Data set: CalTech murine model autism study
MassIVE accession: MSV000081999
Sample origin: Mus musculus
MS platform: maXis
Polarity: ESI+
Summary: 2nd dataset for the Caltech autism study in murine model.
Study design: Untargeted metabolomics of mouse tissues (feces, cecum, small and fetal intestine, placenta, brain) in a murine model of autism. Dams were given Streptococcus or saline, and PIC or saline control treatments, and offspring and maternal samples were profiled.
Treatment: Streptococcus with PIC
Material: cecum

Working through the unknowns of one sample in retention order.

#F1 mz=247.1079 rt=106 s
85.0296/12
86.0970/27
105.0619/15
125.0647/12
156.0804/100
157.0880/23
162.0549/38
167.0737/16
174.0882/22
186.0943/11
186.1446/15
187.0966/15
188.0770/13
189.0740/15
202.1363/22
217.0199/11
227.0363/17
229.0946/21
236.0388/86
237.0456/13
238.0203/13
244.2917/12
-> C13H15N2O3+; most likely C13H14N2O3 as [M+H]+. No structure assigned.

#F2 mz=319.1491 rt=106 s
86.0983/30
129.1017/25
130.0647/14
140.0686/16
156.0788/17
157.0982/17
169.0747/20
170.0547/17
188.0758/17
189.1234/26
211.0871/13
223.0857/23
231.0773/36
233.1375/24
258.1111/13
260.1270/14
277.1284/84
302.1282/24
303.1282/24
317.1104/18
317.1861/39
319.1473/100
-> Mass differences fit C6H10O5 to 157.0982. Low-mass fragments fit 170.0547 C6H8N3O3+.

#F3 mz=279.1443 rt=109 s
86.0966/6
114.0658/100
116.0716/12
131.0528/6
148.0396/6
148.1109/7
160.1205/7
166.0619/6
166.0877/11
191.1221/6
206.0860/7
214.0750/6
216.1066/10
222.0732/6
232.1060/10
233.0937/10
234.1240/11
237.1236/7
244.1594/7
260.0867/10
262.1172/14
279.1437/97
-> Ion formula probably C13H19N4O3+. This scan alone may not settle the call. (p = 0.67)

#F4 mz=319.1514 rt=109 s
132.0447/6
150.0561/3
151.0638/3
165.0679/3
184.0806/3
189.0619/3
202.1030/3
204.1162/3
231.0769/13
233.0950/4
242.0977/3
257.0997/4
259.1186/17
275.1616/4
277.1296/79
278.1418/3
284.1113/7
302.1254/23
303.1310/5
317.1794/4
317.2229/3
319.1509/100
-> Ion formula probably C14H19N6O3+. (p = 0.77)

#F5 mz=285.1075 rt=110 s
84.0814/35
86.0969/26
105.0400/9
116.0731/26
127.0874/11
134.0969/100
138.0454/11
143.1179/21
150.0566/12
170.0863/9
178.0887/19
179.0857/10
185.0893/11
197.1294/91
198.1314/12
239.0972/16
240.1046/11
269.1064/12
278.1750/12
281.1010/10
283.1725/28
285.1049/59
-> Candidate ion formulas, none certain: C12H17N2O6+ (score 0.19, explains 46%). Low-mass fragments fit 134.0969 C9H12N+, 86.0969 C5H12N+, 84.0814 C5H10N+. Commonly read as 86.0969 (leucine or isoleucine immonium), 84.0814 (lysine or pipecolate immonium), though other structures fit.

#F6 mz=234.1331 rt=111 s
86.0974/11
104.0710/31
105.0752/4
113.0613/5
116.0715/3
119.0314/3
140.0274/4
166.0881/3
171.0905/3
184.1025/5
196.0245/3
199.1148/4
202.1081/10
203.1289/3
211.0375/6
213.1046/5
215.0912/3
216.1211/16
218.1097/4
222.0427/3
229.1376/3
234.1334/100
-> C10H20NO5+; most likely C10H19NO5 as [M+H]+. No structure assigned.

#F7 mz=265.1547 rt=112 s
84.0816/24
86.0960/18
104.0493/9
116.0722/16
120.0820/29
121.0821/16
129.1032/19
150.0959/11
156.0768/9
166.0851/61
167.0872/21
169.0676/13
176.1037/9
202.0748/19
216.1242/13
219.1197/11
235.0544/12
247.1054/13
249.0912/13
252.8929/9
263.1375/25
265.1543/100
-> Ion formula probably C14H21N2O3+.

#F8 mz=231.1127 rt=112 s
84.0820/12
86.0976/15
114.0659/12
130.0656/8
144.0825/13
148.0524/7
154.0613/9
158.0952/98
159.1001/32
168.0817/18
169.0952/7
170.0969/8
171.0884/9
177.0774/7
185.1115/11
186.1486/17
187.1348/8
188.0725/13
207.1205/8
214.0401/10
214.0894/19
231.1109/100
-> Composition C13H15N2O2+; not identified further.

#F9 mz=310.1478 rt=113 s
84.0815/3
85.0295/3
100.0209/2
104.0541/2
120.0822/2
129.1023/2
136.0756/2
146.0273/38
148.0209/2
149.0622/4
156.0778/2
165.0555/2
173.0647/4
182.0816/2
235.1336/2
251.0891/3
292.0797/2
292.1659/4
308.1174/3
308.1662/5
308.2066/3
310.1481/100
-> Candidate ion formulas, none certain: C16H24NO3S+ (score 0.13, explains 59%). Low-mass fragments fit 85.0295 C4H5O2+, 84.0815 C5H10N+.

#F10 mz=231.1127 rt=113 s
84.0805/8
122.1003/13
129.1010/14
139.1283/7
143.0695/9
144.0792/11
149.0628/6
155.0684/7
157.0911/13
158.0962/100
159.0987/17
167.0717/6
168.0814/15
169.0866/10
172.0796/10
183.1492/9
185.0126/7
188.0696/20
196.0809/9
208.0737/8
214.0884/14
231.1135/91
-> C13H15N2O2+; most likely C13H14N2O2 as [M+H]+. No structure assigned. (p = 0.80).
Candidates for C13H14N2O2 [M+H]+, with the chance of each: Tetrahydroharman-3-carboxylic acid, CC1NC(C(=O)O)Cc2c1[nH]c1ccccc21: 0.41; none of these: 0.59

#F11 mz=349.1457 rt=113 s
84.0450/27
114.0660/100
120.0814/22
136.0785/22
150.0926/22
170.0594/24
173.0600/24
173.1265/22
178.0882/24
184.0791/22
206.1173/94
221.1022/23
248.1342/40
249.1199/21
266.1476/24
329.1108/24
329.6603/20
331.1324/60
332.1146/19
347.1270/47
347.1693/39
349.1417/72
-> Low-mass fragments fit 150.0926 C9H12NO+, 120.0814 C8H10N+, 84.0450 C4H6NO+. Commonly read as 120.0814 (phenylalanine immonium), 84.0450 (glutamate or glutamine fragment), though other structures fit.

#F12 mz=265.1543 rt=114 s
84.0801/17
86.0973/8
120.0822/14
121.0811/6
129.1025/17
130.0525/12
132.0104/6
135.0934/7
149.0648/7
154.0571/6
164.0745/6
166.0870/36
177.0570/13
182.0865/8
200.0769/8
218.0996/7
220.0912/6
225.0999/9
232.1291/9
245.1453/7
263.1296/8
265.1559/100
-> C14H21N2O3+; most likely C14H20N2O3 as [M+H]+. No structure assigned.

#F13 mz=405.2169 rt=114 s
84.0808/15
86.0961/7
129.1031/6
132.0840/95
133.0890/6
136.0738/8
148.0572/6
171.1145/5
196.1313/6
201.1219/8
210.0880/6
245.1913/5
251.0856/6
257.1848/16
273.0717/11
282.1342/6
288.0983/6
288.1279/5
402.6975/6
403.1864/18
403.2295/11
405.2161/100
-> Low-mass fragments fit 129.1031 C6H13N2O+, 86.0961 C5H12N+, 84.0808 C5H10N+. Commonly read as 84.0808 (lysine or pipecolate immonium), though other structures fit.

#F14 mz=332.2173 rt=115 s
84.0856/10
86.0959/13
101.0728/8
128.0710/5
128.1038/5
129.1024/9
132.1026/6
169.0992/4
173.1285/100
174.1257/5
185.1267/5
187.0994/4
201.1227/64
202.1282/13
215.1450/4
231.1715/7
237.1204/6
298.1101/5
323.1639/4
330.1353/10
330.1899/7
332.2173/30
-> C15H30N3O5+; most likely C15H29N3O5 as [M+H]+. No structure assigned. (p = 0.77).
Candidates for C15H29N3O5 [M+H]+, with the chance of each: Thr-Val-Leu, CC(C)CC(NC(=O)C(NC(=O)C(N)C(C)O)C(C)C)C(=O)O: 0.14; Ser-Leu-Leu, CC(C)CC(NC(=O)C(CC(C)C)NC(=O)C(N)CO)C(=O)O: 0.11; Ser-Ile-Ile, CCC(C)C(NC(=O)C(NC(=O)C(N)CO)C(C)CC)C(=O)O: 0.11; Ser-Ile-Leu, CCC(C)C(NC(=O)C(N)CO)C(=O)NC(CC(C)C)C(=O)O: 0.08; Ser-Leu-Ile, CCC(C)C(NC(=O)C(CC(C)C)NC(=O)C(N)CO)C(=O)O: 0.06; none of these: 0.50

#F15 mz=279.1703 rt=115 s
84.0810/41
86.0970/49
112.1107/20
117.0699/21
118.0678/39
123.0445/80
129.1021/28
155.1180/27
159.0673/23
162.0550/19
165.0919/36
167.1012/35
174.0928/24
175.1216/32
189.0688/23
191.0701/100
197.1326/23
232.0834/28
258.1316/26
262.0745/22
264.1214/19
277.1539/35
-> Candidate ion formulas, none certain: C15H23N2O3+ (score 0.35, explains 69%). Low-mass fragments fit 117.0699 C9H9+, 86.0970 C5H12N+, 84.0810 C5H10N+. Commonly read as 86.0970 (leucine or isoleucine immonium), 84.0810 (lysine or pipecolate immonium), though other structures fit.

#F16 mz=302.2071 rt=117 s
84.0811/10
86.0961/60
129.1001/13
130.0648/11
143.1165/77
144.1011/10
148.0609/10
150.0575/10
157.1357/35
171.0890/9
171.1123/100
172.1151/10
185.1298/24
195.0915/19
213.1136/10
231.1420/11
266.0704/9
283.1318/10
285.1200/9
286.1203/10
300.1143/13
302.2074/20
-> C14H28N3O4+; most likely C14H27N3O4 as [M+H]+. No structure assigned. Class: Carboxylic acids and derivatives. (p = 0.74).
Candidates for C14H27N3O4 [M+H]+, with the chance of each: Gly-Leu-Ile, CCC(C)C(NC(=O)C(CC(C)C)NC(=O)CN)C(=O)O: 0.14; Gly-Ile-Leu, CCC(C)C(NC(=O)CN)C(=O)NC(CC(C)C)C(=O)O: 0.10; Gly-Ile-Ile, CCC(C)C(NC(=O)C(NC(=O)CN)C(C)CC)C(=O)O: 0.10; Ala-Val-Ile, CCC(C)C(NC(=O)C(NC(=O)C(C)N)C(C)C)C(=O)O: 0.04; Gly-Leu-Leu, CC(C)CC(NC(=O)C(CC(C)C)NC(=O)CN)C(=O)O: 0.04; none of these: 0.58

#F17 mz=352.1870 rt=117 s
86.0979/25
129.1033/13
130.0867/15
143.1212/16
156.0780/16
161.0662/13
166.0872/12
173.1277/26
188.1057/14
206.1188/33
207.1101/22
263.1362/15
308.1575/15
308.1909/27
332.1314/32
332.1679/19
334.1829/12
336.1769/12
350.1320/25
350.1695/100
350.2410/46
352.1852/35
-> Low-mass fragments fit 129.1033 C6H13N2O+.

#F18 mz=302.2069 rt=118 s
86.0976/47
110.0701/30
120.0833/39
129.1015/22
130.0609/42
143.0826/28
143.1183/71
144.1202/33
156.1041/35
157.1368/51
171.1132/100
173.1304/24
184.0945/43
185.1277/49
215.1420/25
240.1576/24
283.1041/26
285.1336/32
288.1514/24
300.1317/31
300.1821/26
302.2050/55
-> Composition C14H28N3O4+; not identified further. This scan alone may not settle the call.

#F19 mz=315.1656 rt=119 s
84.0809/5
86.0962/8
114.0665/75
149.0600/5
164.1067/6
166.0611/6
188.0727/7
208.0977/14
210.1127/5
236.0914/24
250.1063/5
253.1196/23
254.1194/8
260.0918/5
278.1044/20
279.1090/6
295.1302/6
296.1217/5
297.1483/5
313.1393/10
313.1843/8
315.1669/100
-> Low-mass fragments fit 86.0962 C5H12N+, 84.0809 C5H10N+.

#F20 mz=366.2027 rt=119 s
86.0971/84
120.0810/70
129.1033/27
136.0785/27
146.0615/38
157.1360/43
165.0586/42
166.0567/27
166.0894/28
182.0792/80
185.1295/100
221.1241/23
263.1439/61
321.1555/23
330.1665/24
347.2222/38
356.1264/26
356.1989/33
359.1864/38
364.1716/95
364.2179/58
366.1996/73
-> Ion formula probably C18H28N3O5+.

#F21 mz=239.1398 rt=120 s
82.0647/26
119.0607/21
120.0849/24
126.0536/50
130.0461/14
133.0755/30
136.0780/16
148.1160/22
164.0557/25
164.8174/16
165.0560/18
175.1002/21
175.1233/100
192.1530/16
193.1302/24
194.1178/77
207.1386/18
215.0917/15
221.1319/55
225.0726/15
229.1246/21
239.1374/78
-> C12H19N2O3+; most likely C12H18N2O3 as [M+H]+. No structure assigned.

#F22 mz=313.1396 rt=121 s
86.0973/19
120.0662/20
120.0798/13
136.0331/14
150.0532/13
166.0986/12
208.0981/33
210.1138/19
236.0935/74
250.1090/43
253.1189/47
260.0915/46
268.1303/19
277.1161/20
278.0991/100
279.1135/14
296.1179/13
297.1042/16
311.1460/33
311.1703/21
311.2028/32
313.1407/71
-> Ion formula probably C14H21N2O6+. This scan alone may not settle the call. (p = 0.79)
